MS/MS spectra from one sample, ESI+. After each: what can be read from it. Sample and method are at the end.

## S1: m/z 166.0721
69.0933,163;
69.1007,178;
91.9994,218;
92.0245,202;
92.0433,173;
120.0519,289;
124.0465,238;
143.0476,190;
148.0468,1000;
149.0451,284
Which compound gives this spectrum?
Best ion formula, uncertain: C6H8N5O+. Much of the strong signal is not assigned to this ion. Elutes at 81 s.

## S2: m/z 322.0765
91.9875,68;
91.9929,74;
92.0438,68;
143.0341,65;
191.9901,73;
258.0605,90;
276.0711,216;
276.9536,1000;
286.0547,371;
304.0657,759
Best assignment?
Best ion formula, uncertain: C11H16NO10+. (p = 0.54). Elutes at 81 s.
Annotated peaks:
  m/z 143.0341 C6H7O4+
  m/z 258.0605 C10H12NO7+
  m/z 276.0711 C10H14NO8+
  m/z 286.0547 C11H12NO8+
  m/z 304.0657 C11H14NO9+

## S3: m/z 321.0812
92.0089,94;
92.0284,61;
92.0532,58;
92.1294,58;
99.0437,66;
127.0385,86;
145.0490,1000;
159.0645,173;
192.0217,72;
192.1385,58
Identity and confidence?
Ion C12H17O10+, likely [M+H]+ of C12H16O10; structure open. (p = 0.79). Elutes at 90 s.
Annotated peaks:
  m/z 99.0437 C5H7O2+
  m/z 127.0385 C6H7O3+
  m/z 145.0490 C6H9O4+
  m/z 159.0645 C7H11O4+

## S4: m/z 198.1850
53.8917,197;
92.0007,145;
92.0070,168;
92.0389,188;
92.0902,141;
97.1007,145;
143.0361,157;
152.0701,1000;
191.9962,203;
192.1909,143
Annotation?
Best ion formula, uncertain: C12H24NO+. Much of the strong signal is not assigned to this ion. Elutes at 100 s.

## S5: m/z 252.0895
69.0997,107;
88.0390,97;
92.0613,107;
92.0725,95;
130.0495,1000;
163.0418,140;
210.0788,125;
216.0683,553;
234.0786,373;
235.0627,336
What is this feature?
Ion C9H18NO5S+, likely [M+H]+ of C9H17NO5S; structure open. Likely class: Carboxylic acids and derivatives. (p = 0.81). Elutes at 102 s.
Chance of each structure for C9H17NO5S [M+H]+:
  N-Acetyl-S- (3,4-dihydroxybutyl)-cysteine, CC(=O)NC(CSCCC(O)CO)C(=O)O, p=32%
  CC(=O)NC(CS(=O)CCCCO)C(=O)O (in silico), p=6%
  not listed, p=62%
Annotated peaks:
  m/z 88.0390 C3H6NO2+
  m/z 92.0613 C7H8+•
  m/z 130.0495 C5H8NO3+
  m/z 163.0418 C6H11O3S+
  m/z 210.0788 C7H16NO4S+
  m/z 216.0683 C9H14NO3S+
  m/z 234.0786 C9H16NO4S+
  m/z 235.0627 C9H15O5S+

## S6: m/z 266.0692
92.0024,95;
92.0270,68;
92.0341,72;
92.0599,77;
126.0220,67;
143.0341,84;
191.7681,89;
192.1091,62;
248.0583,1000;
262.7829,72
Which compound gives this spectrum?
Best ion formula, uncertain: C9H16NO6S+. A better scan would help confirm this. (p = 0.77). Elutes at 103 s.
Annotated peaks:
  m/z 92.0341 C2H6NO3+
  m/z 126.0220 C2H8NO3S+
  m/z 143.0341 C6H7O4+
  m/z 248.0583 C9H14NO5S+

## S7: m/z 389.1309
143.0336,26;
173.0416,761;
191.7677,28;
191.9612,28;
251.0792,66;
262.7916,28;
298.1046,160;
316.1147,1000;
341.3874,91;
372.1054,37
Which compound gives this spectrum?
[M+Na]+ of C17H22N2O7; best candidate, uncertain: Tryptophan 2-C-mannoside, NC(Cc1c(C2OC(CO)C(O)C(O)C2O)[nH]c2ccccc12)C(=O)O. This ion alone may not settle the call. (p = 0.54). Elutes at 116 s.
Annotated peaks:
  m/z 173.0416 C5H10NaO5+
  m/z 251.0792 C13H12N2NaO2+
  m/z 298.1046 C15H17NNaO4+
  m/z 316.1147 C15H19NNaO5+

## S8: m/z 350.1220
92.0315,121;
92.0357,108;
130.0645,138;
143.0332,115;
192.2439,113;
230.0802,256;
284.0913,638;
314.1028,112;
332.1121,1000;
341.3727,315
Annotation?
Best ion formula, uncertain: C17H20NO7+. A better scan would help confirm this. (p = 0.81). Elutes at 117 s.
Annotated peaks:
  m/z 130.0645 C9H8N+
  m/z 143.0332 C6H7O4+
  m/z 230.0802 C13H12NO3+
  m/z 284.0913 C16H14NO4+
  m/z 332.1121 C17H18NO6+

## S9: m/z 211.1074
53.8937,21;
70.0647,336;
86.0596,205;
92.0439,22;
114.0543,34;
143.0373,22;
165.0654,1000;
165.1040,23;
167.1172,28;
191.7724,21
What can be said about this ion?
Ion C10H15N2O3+, likely [M+H]+ of C10H14N2O3; structure open. (p = 0.90). Elutes at 119 s.
Chance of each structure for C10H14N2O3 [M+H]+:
  Cyclic-Pro-hyp, O=C1C2CC(O)CN2C(=O)C2CCCN12, p=37%
  C=CCC1C(=O)N2CCCC2C(=O)N1O, p=5%
  not listed, p=58%
Annotated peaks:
  m/z 70.0647 C4H8N+
  m/z 86.0596 C4H8NO+
  m/z 165.0654 C8H9N2O2+

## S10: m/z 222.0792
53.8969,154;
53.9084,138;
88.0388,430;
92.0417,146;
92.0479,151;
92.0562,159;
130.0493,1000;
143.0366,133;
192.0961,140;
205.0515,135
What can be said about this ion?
Best ion formula, uncertain: C8H16NO4S+. Elutes at 121 s.

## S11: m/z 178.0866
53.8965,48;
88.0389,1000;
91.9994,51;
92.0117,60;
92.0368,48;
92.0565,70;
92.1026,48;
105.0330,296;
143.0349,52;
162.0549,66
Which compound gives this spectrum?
Best ion formula, uncertain: C10H12NO2+. A better scan would help confirm this. (p = 0.76). Elutes at 122 s.
Annotated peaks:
  m/z 88.0389 C3H6NO2+
  m/z 105.0330 C7H5O+
  m/z 162.0549 C9H8NO2+

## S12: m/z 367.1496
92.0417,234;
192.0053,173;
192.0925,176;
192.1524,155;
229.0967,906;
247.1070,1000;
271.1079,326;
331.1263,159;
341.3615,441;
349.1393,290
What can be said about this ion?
Likely Tryptophan 2-C-mannoside, NC(Cc1c(C2OC(CO)C(O)C(O)C2O)[nH]c2ccccc12)C(=O)O (C17H22N2O7, [M+H]+). (p = 0.83). Elutes at 124 s.
Chance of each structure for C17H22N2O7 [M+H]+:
  Tryptophan 2-C-mannoside, NC(Cc1c(C2OC(CO)C(O)C(O)C2O)[nH]c2ccccc12)C(=O)O, p=83%
  not listed, p=17%
Annotated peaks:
  m/z 192.0925 C15H12+•
  m/z 229.0967 C13H13N2O2+
  m/z 247.1070 C13H15N2O3+
  m/z 271.1079 C15H15N2O3+
  m/z 349.1393 C17H21N2O6+

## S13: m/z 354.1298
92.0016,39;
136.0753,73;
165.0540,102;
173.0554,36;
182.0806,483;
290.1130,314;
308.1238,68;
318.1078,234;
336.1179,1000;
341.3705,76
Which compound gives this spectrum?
Tentatively Asp-Gly-Tyr, NC(CC(=O)O)C(=O)NCC(=O)NC(Cc1ccc(O)cc1)C(=O)O or a related isomer (C15H19N3O7, [M+H]+). (p = 0.59). Elutes at 127 s.
Chance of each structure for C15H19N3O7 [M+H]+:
  Asp-Gly-Tyr, NC(CC(=O)O)C(=O)NCC(=O)NC(Cc1ccc(O)cc1)C(=O)O, p=59%
  not listed, p=41%
Annotated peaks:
  m/z 136.0753 C8H10NO+
  m/z 165.0540 C9H9O3+
  m/z 182.0806 C9H12NO3+
  m/z 290.1130 C14H16N3O4+
  m/z 308.1238 C14H18N3O5+
  m/z 318.1078 C15H16N3O5+
  m/z 336.1179 C15H18N3O6+

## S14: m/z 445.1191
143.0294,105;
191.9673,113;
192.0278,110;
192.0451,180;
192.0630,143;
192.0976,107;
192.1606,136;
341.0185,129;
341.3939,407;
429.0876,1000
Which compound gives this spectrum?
Likely siloxane background ion. A better scan would help confirm this. (p = 0.93). Elutes at 132 s.

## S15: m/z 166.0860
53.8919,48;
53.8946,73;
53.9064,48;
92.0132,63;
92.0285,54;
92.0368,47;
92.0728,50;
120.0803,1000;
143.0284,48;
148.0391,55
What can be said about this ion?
Composition C9H12NO2+; not identified further. (p = 1.00). Elutes at 134 s.
Chance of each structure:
  Cinnamic acid, O=C(O)C=Cc1ccccc1 as [M+NH4]+, p=24%
  Phenylalanine, NC(Cc1ccccc1)C(=O)O as [M+H]+, p=5%
  not listed, p=71%
Annotated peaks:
  m/z 120.0803 C8H10N+

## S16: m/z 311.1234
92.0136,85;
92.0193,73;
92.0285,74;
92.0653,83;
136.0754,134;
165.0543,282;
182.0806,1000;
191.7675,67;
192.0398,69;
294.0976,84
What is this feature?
[M+H]+ of C14H18N2O6; probably Glutamyltyrosine, NC(CCC(=O)NC(Cc1ccc(O)cc1)C(=O)O)C(=O)O or a near isomer. Likely class: Carboxylic acids and derivatives. (p = 0.74). Elutes at 140 s.
Chance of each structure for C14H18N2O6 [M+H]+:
  Glutamyltyrosine, NC(CCC(=O)NC(Cc1ccc(O)cc1)C(=O)O)C(=O)O, p=43%
  alpha-Glutamyl-Tyrosine, NC(CCC(=O)O)C(=O)NC(Cc1ccc(O)cc1)C(=O)O, p=15%
  not listed, p=42%
Annotated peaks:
  m/z 136.0754 C8H10NO+
  m/z 165.0543 C9H9O3+
  m/z 182.0806 C9H12NO3+
  m/z 294.0976 C14H16NO6+

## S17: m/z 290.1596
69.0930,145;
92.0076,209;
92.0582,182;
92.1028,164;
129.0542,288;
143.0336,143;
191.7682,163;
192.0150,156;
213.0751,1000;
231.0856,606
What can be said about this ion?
Ion C13H24NO6+, likely [M+H]+ of C13H23NO6; structure open. (p = 0.78). Elutes at 140 s.
Annotated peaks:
  m/z 129.0542 C6H9O3+
  m/z 143.0336 C6H7O4+
  m/z 213.0751 C10H13O5+
  m/z 231.0856 C10H15O6+

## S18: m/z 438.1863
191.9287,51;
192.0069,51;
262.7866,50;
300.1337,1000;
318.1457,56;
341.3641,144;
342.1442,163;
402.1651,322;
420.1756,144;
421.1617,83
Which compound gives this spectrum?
Best ion formula, uncertain: C20H28N3O8+. (p = 0.69). Elutes at 148 s.
Annotated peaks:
  m/z 300.1337 C16H18N3O3+
  m/z 342.1442 C18H20N3O4+
  m/z 402.1651 C20H24N3O6+
  m/z 420.1756 C20H26N3O7+

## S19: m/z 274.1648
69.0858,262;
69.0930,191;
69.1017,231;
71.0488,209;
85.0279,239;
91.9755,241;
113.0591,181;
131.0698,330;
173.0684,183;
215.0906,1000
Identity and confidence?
Best ion formula, uncertain: C13H24NO5+. Much of the strong signal is not assigned to this ion. Elutes at 159 s.

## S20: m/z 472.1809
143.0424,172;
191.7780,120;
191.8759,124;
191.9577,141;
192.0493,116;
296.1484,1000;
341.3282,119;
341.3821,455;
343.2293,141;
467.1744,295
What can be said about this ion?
Best ion formula, uncertain: C21H30NO11+. Much of the strong signal is not assigned to this ion. Elutes at 163 s.

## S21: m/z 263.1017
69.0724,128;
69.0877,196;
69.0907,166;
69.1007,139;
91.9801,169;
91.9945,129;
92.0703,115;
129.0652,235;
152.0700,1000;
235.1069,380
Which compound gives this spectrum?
Best ion formula, uncertain: C13H15N2O4+. A better scan would help confirm this. (p = 0.55). Elutes at 163 s.
Annotated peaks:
  m/z 92.0703 C3H10NO2+
  m/z 129.0652 C5H9N2O2+
  m/z 152.0700 C8H10NO2+
  m/z 235.1069 C12H15N2O3+

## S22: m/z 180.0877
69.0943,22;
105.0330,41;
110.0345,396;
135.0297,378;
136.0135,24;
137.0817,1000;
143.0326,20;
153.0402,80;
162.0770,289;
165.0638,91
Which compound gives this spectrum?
[M+H]+ of C7H9N5O; best candidate, uncertain: CN(C)c1nc2nc[nH]c2c(=O)[nH]1. (p = 0.62). Elutes at 167 s.
Chance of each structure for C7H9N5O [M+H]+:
  CN(C)c1nc2nc[nH]c2c(=O)[nH]1, p=62%
  6-(dimethylamino)-3,7-dihydropurin-2-one, CN(C)c1nc(=O)[nH]c2nc[nH]c12, p=4%
  not listed, p=34%
Annotated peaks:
  m/z 110.0345 C4H4N3O+
  m/z 135.0297 C5H3N4O+
  m/z 137.0817 C6H9N4+
  m/z 162.0770 C7H8N5+

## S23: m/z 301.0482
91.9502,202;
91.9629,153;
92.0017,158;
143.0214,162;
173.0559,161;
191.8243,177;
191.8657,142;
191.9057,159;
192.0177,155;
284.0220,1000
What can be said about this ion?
Best ion formula, uncertain: C14H10ClN4O2+. Much of the strong signal is not assigned to this ion. Elutes at 180 s.

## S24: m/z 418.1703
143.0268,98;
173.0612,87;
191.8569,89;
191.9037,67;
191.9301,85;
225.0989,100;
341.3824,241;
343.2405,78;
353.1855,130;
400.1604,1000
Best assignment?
Best ion formula, uncertain: C18H28NO10+. (p = 0.54). Elutes at 182 s.
Annotated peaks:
  m/z 400.1604 C18H26NO9+

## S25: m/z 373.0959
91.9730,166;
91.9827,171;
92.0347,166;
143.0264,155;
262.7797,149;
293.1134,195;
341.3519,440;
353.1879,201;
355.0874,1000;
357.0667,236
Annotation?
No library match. Formula: undetermined. Elutes at 182 s.

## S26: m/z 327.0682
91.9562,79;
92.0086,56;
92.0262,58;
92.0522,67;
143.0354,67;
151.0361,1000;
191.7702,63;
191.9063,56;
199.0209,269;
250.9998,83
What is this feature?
Best ion formula, uncertain: C12H16NaO9+. (p = 0.61). Elutes at 190 s.
Annotated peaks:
  m/z 151.0361 C6H8NaO3+
  m/z 199.0209 C6H8NaO6+

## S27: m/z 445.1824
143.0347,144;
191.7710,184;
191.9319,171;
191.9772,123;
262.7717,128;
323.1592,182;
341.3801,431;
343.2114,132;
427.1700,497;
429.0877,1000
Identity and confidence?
Best ion formula, uncertain: C22H30NaO8+. A better scan would help confirm this. Much of the strong signal is not assigned to this ion. Elutes at 200 s.

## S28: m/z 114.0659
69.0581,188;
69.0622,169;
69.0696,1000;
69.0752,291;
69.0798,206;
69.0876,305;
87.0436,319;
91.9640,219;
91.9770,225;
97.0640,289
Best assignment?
Composition C4H8N3O+; not identified further. A better scan would help confirm this. Much of the strong signal is not assigned to this ion. Elutes at 217 s.

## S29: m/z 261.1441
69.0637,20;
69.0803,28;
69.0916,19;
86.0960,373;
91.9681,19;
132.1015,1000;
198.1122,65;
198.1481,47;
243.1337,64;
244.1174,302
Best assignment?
Tentatively 2-[[(4S)-4-amino-4-carboxybutanoyl]amino]hexanoic acid, CCCCC(NC(=O)CCC(N)C(=O)O)C(=O)O or a related isomer (C11H20N2O5, [M+H]+). Likely class: Carboxylic acids and derivatives. (p = 0.53). Elutes at 230 s.
Annotated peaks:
  m/z 86.0960 C5H12N+
  m/z 132.1015 C6H14NO2+
  m/z 198.1122 C10H16NO3+
  m/z 243.1337 C11H19N2O4+
  m/z 244.1174 C11H18NO5+

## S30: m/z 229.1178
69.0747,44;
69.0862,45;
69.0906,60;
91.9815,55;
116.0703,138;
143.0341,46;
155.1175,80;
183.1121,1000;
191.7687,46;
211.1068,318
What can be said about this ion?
Ion C10H17N2O4+, likely [M+H]+ of C10H16N2O4; structure open. (p = 0.80). Elutes at 239 s.
Annotated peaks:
  m/z 116.0703 C5H10NO2+
  m/z 143.0341 C6H7O4+
  m/z 155.1175 C8H15N2O+
  m/z 183.1121 C9H15N2O2+
  m/z 211.1068 C10H15N2O3+

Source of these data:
Organism or sample type: Homo sapiens
Mass spectrometer: LTQ Orbitrap
Study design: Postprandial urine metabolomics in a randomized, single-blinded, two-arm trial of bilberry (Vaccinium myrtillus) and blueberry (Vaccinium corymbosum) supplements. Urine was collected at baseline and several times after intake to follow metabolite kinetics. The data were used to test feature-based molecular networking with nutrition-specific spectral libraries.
Time: 24 h
Treatment: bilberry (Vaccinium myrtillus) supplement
Method: positive ionization, DDA, LTQ Orbitrap
Material: urine
Dataset: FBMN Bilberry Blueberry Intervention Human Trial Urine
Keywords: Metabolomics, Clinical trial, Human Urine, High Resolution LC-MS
